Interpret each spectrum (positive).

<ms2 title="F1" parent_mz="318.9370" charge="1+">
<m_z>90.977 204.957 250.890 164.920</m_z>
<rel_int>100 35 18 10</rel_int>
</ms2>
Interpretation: Reads as inorganic or metal-containing ion. RT = 0.6 min

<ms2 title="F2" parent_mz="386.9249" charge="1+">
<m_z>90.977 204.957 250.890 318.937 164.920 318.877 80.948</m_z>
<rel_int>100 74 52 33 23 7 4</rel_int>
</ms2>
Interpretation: Reads as inorganic or metal-containing ion. RT = 0.6 min

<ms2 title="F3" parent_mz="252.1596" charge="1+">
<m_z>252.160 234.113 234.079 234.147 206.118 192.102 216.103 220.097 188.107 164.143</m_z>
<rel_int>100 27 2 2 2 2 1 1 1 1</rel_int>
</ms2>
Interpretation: Ion formula probably C14H22NO3+. RT = 0.7 min

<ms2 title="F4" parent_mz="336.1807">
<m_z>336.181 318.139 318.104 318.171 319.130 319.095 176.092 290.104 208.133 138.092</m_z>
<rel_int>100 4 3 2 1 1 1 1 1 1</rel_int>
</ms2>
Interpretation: Ion formula probably C18H26NO5+. RT = 0.8 min

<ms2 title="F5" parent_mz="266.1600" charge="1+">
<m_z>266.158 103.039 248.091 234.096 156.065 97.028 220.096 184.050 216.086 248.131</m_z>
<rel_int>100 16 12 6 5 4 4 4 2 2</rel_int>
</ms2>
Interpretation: By mass alone: 103.039 C4H7O3+. RT = 0.9 min

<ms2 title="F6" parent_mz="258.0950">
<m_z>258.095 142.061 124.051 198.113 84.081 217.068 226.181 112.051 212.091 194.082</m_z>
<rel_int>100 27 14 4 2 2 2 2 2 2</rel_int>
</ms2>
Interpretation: [M+Na]+ of C9H17NO6; probably Methyl 2-acetamido-2-deoxy-glucopyranoside, COC1OC(CO)C(O)C(O)C1NC(C)=O or a near isomer. Likely class: Organooxygen compounds. This ion alone may not settle the call. RT = 0.9 min.
Peak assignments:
- 84.081 = C5H10N+
- 124.051 = C7H8O2+•
- 217.068 = C7H14NaO6+ loss of C2H3N
- 258.095 = C9H17NNaO6+ precursor

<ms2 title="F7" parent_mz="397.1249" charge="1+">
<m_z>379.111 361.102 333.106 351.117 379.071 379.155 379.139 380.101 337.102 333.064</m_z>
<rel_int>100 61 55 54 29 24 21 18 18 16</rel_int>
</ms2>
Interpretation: No annotation. RT = 1.2 min

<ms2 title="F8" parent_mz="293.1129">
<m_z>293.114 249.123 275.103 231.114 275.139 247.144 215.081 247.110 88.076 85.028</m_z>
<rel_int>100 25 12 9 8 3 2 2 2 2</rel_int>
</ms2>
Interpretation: Ion formula probably C14H17N2O5+. This scan alone may not settle the call. RT = 1.3 min.
Peak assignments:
- 85.028 = C4H5O2+
- 88.076 = C4H10NO+
- 215.081 = C12H11N2O2+ loss of C2H6O3
- 231.114 = C13H15N2O2+ loss of CH2O3
- 249.123 = C13H17N2O3+ loss of CO2
- 275.103 = C14H15N2O4+ loss of H2O
- 293.114 = C14H17N2O5+ precursor

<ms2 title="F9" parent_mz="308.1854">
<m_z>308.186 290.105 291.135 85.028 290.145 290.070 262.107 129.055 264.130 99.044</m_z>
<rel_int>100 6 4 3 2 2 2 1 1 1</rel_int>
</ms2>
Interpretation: Ion formula probably C17H26NO4+. RT = 1.4 min

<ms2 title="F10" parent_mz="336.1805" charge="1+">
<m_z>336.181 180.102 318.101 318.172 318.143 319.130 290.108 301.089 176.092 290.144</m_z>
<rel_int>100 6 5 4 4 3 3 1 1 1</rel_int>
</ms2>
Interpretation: Ion formula probably C18H26NO5+. The call may need more than this one scan. RT = 1.6 min

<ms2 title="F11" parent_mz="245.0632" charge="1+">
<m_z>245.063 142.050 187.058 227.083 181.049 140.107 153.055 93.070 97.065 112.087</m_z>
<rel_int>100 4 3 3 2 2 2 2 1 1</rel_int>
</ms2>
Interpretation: By mass alone: 142.050 C6H8NO3+, 93.070 C7H9+. RT = 1.9 min

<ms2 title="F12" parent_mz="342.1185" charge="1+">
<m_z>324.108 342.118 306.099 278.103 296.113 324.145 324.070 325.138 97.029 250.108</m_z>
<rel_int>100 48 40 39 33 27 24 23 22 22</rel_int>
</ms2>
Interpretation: Ion formula probably C15H20NO8+. The call may need more than this one scan. RT = 2.2 min.
Peak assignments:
- 97.029 = C5H5O2+
- 250.108 = C13H16NO4+ loss of C2H4O4
- 278.103 = C14H16NO5+ loss of CH2O2 + H2O
- 296.113 = C14H18NO6+ loss of CH2O2
- 306.099 = C15H16NO6+ loss of 2 H2O
- 324.108 = C15H18NO7+ loss of H2O
- 342.118 = C15H20NO8+ precursor

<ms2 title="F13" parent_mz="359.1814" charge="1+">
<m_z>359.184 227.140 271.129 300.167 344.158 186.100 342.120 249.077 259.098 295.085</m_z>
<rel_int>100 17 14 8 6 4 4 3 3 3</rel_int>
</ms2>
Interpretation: Losses from the precursor: C5H8O4 to 227.140. Candidate ion formulas, none certain: C16H27N2O7+ 0.12. RT = 2.2 min

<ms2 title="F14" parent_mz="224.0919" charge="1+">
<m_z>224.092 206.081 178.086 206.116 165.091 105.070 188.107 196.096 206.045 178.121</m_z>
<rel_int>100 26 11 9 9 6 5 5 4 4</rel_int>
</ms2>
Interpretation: C11H14NO4+; most likely C11H13NO4 as [M+H]+. No structure assigned. RT = 2.3 min.
Peak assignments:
- 105.070 = C8H9+
- 165.091 = C10H13O2+ loss of CHNO2
- 178.086 = C10H12NO2+ loss of CH2O2
- 196.096 = C10H14NO3+ loss of CO
- 206.081 = C11H12NO3+ loss of H2O
- 224.092 = C11H14NO4+ precursor

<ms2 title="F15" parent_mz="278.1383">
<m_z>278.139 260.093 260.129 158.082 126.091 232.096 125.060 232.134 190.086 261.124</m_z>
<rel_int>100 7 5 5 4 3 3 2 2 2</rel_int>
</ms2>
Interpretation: The ion is C15H20NO4+. RT = 2.3 min.
Peak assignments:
- 125.060 = C7H9O2+
- 126.091 = C7H12NO+
- 158.082 = C7H12NO3+
- 190.086 = C11H12NO2+ loss of C4H8O2
- 232.096 = C13H14NO3+ loss of C2H6O
- 232.134 = C14H18NO2+ loss of CH2O2
- 260.129 = C15H18NO3+ loss of H2O
- 278.139 = C15H20NO4+ precursor

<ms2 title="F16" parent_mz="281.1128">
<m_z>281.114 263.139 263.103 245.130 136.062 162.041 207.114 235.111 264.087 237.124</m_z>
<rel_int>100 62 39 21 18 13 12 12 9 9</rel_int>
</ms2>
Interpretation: Losses from the precursor: NH3 to 264.087, H2O to 263.103, CO2 to 237.124. By mass alone: 162.041 C6H4N5O+, 136.062 C5H6N5+. Commonly read as 136.062 (protonated adenine), though other structures fit. RT = 2.3 min

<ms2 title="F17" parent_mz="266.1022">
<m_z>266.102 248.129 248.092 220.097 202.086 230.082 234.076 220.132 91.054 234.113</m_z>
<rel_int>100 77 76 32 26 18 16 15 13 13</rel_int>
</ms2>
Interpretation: C13H16NO5+; most likely C13H15NO5 as [M+H]+. No structure assigned. RT = 2.7 min.
Peak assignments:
- 91.054 = C7H7+
- 202.086 = C12H12NO2+ loss of CH2O2 + H2O
- 220.097 = C12H14NO3+ loss of CH2O2
- 230.082 = C13H12NO3+ loss of 2 H2O
- 234.076 = C12H12NO4+ loss of CH4O
- 248.092 = C13H14NO4+ loss of H2O
- 266.102 = C13H16NO5+ precursor

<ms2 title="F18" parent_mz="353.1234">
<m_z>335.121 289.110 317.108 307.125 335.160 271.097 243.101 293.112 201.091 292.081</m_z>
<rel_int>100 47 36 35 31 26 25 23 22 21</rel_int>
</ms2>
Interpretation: Probably not a sample metabolite as such: calcium adduct ion, CaC15H25N2O3S+. RT = 2.9 min

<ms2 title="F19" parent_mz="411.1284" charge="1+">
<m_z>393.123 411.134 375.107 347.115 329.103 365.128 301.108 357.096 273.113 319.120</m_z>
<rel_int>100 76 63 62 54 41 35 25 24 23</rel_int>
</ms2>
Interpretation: Losses from the precursor: 2 H2O to 375.107, 3 H2O to 357.096. RT = 3.0 min

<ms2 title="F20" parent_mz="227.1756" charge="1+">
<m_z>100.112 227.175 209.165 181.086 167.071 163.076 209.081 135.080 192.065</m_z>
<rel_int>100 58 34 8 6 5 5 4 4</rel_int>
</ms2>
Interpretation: Tentatively 1,8-diazacyclotetradecane-2,7-dione, O=C1CCCCC(=O)NCCCCCCN1 (C12H22N2O2, [M+H]+). RT = 3.0 min.
Peak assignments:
- 100.112 = C6H14N+
- 135.080 = C9H11O+ loss of C3H12N2O
- 209.165 = C12H21N2O+ loss of H2O
- 227.175 = C12H23N2O2+ precursor
Ranked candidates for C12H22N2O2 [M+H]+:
- 0.58 1,8-diazacyclotetradecane-2,7-dione, O=C1CCCCC(=O)NCCCCCCN1
- 0.42 something else

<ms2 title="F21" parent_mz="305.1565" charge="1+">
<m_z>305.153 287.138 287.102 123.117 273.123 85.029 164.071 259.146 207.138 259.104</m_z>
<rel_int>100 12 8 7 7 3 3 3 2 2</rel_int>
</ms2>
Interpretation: By mass alone: 123.117 C9H15+, 85.029 C4H5O2+. RT = 3.0 min

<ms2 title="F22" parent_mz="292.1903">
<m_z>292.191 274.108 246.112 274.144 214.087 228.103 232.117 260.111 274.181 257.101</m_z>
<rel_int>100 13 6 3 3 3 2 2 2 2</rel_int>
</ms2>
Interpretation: Losses from the precursor: H2O to 274.181. RT = 3.2 min

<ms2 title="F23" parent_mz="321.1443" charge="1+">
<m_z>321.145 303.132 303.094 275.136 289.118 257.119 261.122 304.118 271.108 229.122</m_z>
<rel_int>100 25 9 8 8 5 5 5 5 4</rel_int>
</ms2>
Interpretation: Ion formula probably C16H21N2O5+. RT = 3.4 min.
Peak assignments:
- 229.122 = C15H17O2+ loss of CH4N2O3
- 271.108 = C15H15N2O3+ loss of CH6O2
- 289.118 = C15H17N2O4+ loss of CH4O
- 304.118 = C16H18NO5+ loss of NH3
- 321.145 = C16H21N2O5+ precursor

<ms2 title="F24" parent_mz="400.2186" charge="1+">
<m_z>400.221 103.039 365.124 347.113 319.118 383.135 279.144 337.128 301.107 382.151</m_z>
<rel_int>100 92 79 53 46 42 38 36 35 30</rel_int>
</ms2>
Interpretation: C16H34NO10+; most likely C16H30O10 as [M+NH4]+. No structure assigned. Much of the strong signal is not assigned to this ion. RT = 3.5 min

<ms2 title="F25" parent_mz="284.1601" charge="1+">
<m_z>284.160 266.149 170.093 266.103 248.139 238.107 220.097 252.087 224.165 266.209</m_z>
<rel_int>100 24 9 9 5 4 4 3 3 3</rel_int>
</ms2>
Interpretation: Ion formula probably C13H22N3O4+. RT = 3.6 min

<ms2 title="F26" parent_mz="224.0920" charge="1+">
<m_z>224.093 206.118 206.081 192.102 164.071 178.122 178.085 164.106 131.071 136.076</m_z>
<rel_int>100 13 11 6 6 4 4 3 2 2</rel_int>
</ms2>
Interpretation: C11H14NO4+; most likely C11H13NO4 as [M+H]+. No structure assigned. RT = 3.6 min.
Peak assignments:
- 131.071 = C6H11O3+ loss of C5H3NO
- 136.076 = C8H10NO+ loss of C3H4O3
- 164.071 = C9H10NO2+ loss of C2H4O2
- 206.081 = C11H12NO3+ loss of H2O
- 224.093 = C11H14NO4+ precursor

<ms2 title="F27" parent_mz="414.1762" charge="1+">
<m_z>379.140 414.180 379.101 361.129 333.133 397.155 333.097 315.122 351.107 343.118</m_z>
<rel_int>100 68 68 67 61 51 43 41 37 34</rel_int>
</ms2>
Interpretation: Losses from the precursor: H2O + NH3 to 379.140. RT = 3.7 min

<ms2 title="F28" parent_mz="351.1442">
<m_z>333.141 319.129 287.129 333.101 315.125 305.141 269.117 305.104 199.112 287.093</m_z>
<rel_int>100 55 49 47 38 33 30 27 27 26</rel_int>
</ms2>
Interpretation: Losses from the precursor: CH2O2 + H2O to 287.129. RT = 3.7 min

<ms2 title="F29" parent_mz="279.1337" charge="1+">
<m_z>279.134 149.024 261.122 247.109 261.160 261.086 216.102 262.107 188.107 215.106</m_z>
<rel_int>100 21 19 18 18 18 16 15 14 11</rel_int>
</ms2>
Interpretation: Ion formula probably C14H19N2O4+. RT = 3.8 min.
Peak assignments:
- 149.024 = C8H5O3+
- 188.107 = C12H14NO+ loss of C2H5NO3
- 216.102 = C13H14NO2+ loss of CH5NO2
- 247.109 = C13H15N2O3+ loss of CH4O
- 262.107 = C14H16NO4+ loss of NH3
- 279.134 = C14H19N2O4+ precursor

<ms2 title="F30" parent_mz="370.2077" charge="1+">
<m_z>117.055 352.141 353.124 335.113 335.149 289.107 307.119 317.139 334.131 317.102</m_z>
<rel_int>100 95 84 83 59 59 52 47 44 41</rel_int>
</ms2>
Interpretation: By mass alone: 117.055 C5H9O3+. RT = 3.9 min

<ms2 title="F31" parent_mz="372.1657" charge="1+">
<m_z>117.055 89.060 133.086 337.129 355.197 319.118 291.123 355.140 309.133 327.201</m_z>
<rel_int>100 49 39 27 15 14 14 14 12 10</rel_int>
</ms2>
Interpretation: C17H26NO8+; most likely C17H22O8 as [M+NH4]+. No structure assigned. RT = 4.0 min.
Peak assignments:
- 89.060 = C4H9O2+
- 117.055 = C5H9O3+
- 133.086 = C6H13O3+
- 291.123 = C16H19O5+ loss of CH7NO3
- 309.133 = C16H21O6+ loss of CH5NO2
- 319.118 = C17H19O6+ loss of 2 H2O + NH3
- 337.129 = C17H21O7+ loss of H2O + NH3
- 355.140 = C17H23O8+ loss of NH3

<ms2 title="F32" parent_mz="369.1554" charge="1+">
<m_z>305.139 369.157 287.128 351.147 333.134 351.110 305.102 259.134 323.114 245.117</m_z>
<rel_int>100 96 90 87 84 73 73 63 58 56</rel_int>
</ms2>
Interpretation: C18H25O8+; most likely C18H24O8 as [M+H]+. No structure assigned. RT = 4.3 min.
Peak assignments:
- 245.117 = C15H17O3+
- 259.134 = C16H19O3+
- 287.128 = C17H19O4+ loss of CH6O4
- 305.102 = C16H17O6+ loss of C2H8O2
- 305.139 = C17H21O5+ loss of CH2O2 + H2O
- 323.114 = C16H19O7+ loss of C2H6O
- 333.134 = C18H21O6+ loss of 2 H2O
- 369.157 = C18H25O8+ precursor

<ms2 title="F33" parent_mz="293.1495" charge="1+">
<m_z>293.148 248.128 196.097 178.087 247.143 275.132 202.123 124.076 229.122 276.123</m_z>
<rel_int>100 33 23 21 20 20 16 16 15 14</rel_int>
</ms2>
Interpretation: Losses from the precursor: NH3 to 276.123, CH3NO to 248.128, CH2O2 to 247.143. Candidate ion formulas, none certain: C15H21N2O4+ 0.91. The first would be C15H20N2O4 as [M+H]+. Assuming C15H21N2O4+: fragment formulas: 276.123 C15H18NO4+, 248.128 C14H18NO3+, 202.123 C13H16NO+, 196.097 C10H14NO3+, 178.087 C10H12NO2+, 124.076 C7H10NO+. RT = 4.7 min

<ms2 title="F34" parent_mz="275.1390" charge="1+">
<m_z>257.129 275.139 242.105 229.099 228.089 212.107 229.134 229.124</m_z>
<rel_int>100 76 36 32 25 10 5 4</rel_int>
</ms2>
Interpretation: C15H19N2O3+; most likely C15H18N2O3 as [M+H]+. No structure assigned. RT = 4.8 min.
Peak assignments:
- 212.107 = C14H14NO+ loss of CH5NO2
- 228.089 = C13H12N2O2+•
- 229.134 = C14H17N2O+ loss of CH2O2
- 242.105 = C14H14N2O2+•
- 257.129 = C15H17N2O2+ loss of H2O
- 275.139 = C15H19N2O3+ precursor

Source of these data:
Source given for the study: environmental samples
Instrument: Q-Exactive
Preparation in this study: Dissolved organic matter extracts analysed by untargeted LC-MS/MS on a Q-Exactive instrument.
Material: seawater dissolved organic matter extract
Method: Q-Exactive LC-MS/MS
Title: DOM Scripps Pier - 02162016
